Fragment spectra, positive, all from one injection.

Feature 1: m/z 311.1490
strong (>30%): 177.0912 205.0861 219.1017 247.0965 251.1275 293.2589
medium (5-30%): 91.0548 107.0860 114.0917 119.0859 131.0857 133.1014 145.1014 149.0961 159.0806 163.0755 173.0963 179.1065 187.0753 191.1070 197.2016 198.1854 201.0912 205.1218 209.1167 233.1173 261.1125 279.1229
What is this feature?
C16H23O6+; most likely C16H22O6 as [M+H]+. No structure assigned. (p = 0.94). Observed at 7.8 min.
Possible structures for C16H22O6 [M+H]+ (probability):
COC(=O)CCc1oc(CCCC(C)=O)c(C)c1C(=O)OC 15%
trimethyl 6,7-dimethylidenecyclooctane-1,1,4-tricarboxylate, C=C1CC(C(=O)OC)CCC(C(=O)OC)(C(=O)OC)CC1=C 3%
something else 82%
Annotated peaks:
279.1229 = C15H19O5+ loss of CH4O
261.1125 = C15H17O4+ loss of CH6O2
247.0965 = C14H15O4+ loss of C2H8O2
233.1173 = C14H17O3+ loss of C2H6O3
219.1017 = C13H15O3+ loss of C3H8O3
205.0861 = C12H13O3+ loss of C4H10O3
201.0912 = C13H13O2+ loss of C3H10O4
191.1070 = C12H15O2+ loss of C4H8O4
179.1065 = C11H15O2+ loss of C5H8O4
177.0912 = C11H13O2+ loss of C5H10O4
173.0963 = C12H13O+ loss of C4H10O5
163.0755 = C10H11O2+ loss of C6H12O4
159.0806 = C11H11O+ loss of C5H12O5
149.0961 = C10H13O+ loss of C6H10O5
145.1014 = C11H13+ loss of C5H10O6
133.1014 = C10H13+ loss of C6H10O6
131.0857 = C10H11+ loss of C6H12O6
119.0859 = C9H11+ loss of C7H12O6
107.0860 = C8H11+
91.0548 = C7H7+

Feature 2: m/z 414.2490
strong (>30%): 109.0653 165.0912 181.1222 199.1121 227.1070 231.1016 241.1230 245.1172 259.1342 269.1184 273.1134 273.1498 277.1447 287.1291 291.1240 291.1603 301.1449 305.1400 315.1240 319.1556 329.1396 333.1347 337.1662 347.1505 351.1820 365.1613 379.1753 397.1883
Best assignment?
Ion formula probably C21H36NO7+. The call may need more than this one scan. Much of the strong signal is not assigned to this ion. Observed at 7.8 min.

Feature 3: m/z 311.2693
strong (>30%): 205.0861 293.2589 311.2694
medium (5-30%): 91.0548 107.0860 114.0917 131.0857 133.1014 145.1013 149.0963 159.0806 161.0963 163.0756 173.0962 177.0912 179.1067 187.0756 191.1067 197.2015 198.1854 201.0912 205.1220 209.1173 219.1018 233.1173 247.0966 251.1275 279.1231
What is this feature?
Ion formula probably C18H35N2O2+. A better scan would help confirm this. Observed at 7.8 min.

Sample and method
Source given for the study: environmental samples
MS platform: Q Exactive
Material: seawater dissolved organic matter
Setting: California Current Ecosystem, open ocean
Extract: solid-phase extraction, PPL cartridge
Project: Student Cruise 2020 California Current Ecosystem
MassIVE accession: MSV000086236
